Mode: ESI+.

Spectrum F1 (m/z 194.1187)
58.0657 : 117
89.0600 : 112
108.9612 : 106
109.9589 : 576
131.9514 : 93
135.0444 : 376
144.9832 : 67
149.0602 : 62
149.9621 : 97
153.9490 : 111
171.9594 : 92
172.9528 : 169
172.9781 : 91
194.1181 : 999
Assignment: Tentative composition C11H16NO2+. tR 1.0 min.

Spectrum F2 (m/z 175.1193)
60.0561 : 659
70.0655 : 999 [C4H8N+]
97.0077 : 133
106.9922 : 239
116.0708 : 568 [C5H10NO2+ (*CCCC(N)C(=O)O)]
125.0029 : 485
128.9510 : 283
130.0979 : 244 [C5H12N3O+ loss of CH3NO]
139.0031 : 125
146.9617 : 152
158.0028 : 158
158.0925 : 218 [C6H12N3O2+ loss of NH3]
159.0767 : 129
175.1193 : 970 [precursor]
Assignment: Likely Arginine, NC(N)=NCCCC(N)C(=O)O (C6H14N4O2, [M+H]+). Likely class: Carboxylic acids and derivatives. (p = 0.80). tR 1.0 min.
Possible structures for C6H14N4O2 [M+H]+ (probability): 0.80 Arginine, NC(N)=NCCCC(N)C(=O)O | 0.20 other

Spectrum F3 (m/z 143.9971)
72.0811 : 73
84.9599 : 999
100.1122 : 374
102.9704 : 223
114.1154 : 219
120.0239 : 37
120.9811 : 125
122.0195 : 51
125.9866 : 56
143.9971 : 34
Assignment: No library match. No confident formula. tR 1.1 min.

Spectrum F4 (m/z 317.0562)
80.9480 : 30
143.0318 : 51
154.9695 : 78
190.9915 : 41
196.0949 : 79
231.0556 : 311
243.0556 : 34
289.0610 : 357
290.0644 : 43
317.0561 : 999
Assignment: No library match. No confident formula. Neutral losses: CO to 289.0610, C3H2O3 to 231.0556. tR 1.0 min.

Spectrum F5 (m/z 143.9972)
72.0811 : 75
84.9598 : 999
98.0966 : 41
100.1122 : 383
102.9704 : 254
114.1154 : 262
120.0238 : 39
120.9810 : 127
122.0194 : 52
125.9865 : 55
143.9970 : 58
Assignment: Probably not a sample metabolite as such: calcium adduct ion, CaC4H5N2Na+. This scan alone may not settle the call. (p = 0.78). tR 0.9 min.

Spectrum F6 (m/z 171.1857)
72.0447 : 64
72.0810 : 80 [C4H10N+ loss of C6H13N]
84.9598 : 55
88.9527 : 100
89.0710 : 98
100.1122 : 999 [C6H14N+ loss of C4H9N]
101.1155 : 55
107.9506 : 54
109.9588 : 72
113.1076 : 51 [C6H13N2+ loss of C4H10]
130.9668 : 206
142.1469 : 218
148.9773 : 330
171.1861 : 55 [precursor]
Assignment: Ion C10H23N2+, likely [M+H]+ of C10H22N2; structure open. (p = 0.86). tR 1.1 min.
Possible structures for C10H22N2 [M+H]+ (probability): 0.15 N,N,N',N'-tetraethylethene-1,2-diamine, CCN(C=CN(CC)CC)CC | 0.85 other

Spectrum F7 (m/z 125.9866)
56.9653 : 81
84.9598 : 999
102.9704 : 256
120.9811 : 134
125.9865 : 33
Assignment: Probably not a sample metabolite as such: calcium adduct ion, CaC3H4NO2+. (p = 0.65). tR 1.2 min.

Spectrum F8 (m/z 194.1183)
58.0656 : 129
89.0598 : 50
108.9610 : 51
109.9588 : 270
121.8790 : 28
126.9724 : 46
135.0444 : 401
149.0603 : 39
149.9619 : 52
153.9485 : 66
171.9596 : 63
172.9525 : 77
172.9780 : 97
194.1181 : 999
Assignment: Tentative composition C11H16NO2+. tR 1.2 min.

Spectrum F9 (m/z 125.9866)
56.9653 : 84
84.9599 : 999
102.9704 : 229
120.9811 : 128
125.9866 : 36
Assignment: Probably not a sample metabolite as such: calcium adduct ion, CaC3H4NO2+. (p = 0.65). tR 1.0 min.

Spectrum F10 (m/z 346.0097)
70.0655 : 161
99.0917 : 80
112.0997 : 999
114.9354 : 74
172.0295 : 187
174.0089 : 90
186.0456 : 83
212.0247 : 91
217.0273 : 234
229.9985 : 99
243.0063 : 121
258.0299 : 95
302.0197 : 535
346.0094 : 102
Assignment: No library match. No confident formula. Neutral losses: CO2 to 302.0197. Small ions: 99.0917 C5H11N2+, 70.0655 C4H8N+. Possible markers: 70.0655 (proline immonium). tR 1.1 min.

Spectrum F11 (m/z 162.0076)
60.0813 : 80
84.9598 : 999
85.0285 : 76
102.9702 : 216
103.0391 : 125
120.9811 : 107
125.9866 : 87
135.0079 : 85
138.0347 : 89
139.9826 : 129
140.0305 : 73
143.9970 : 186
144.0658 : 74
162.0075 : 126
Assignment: Reads as metal adduct ion. (p = 0.60). tR 1.2 min.

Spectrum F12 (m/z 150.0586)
56.0500 : 806 [C3H6N+ loss of C2H6O2S]
61.0111 : 252 [C2H5S+ loss of C3H7NO2]
100.0244 : 356
102.0551 : 238 [C4H8NO2+ loss of CH4S]
104.0530 : 919 [C4H10NS+ loss of CH2O2]
105.0034 : 176
105.9631 : 203
107.9600 : 95
110.0089 : 87
118.0352 : 108
128.0195 : 999
133.0321 : 635 [C5H9O2S+ loss of NH3]
146.0302 : 123
150.0587 : 121 [precursor]
Assignment: C5H11NO2S, seen as [M+H]+; assigned to Methionine, CSCCC(N)C(=O)O. Likely class: Carboxylic acids and derivatives. (p = 0.91). tR 0.9 min.
Possible structures for C5H11NO2S [M+H]+ (probability): 0.91 Methionine, CSCCC(N)C(=O)O | 0.09 other

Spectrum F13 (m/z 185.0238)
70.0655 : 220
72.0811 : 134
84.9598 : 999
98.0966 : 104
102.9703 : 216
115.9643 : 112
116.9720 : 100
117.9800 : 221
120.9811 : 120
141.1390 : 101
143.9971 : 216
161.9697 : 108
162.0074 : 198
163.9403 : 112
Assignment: Reads as inorganic or metal-containing ion. (p = 0.80). tR 1.0 min.

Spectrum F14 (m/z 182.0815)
113.9640 : 231
131.9746 : 105
136.0761 : 63 [C8H10NO+ loss of CH2O2]
141.9590 : 63
150.0552 : 999 [C8H8NO2+ loss of CH4O]
151.0585 : 94
159.9693 : 62
165.0551 : 31
Assignment: Ion C9H12NO3+, likely [M+H]+ of C9H11NO3; structure open. (p = 0.73). tR 1.1 min.

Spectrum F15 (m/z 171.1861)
72.0810 : 62 [C4H10N+ loss of C6H13N]
84.9598 : 51
86.0966 : 999 [C5H12N+ loss of C5H11N]
89.0710 : 47
100.1122 : 599 [C6H14N+ loss of C4H9N]
101.1156 : 37
109.9589 : 46
125.9612 : 44
130.9668 : 94
132.1023 : 286
142.1468 : 136
148.9772 : 150
149.9405 : 45
171.1859 : 57 [precursor]
Assignment: Tentative composition C10H23N2+. (p = 0.89). tR 1.0 min.

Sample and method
Species: Rattus norvegicus
Instrument: Q Exactive
This injection: sex: female
Dataset: Nicotine Feeding Response Metabolomics
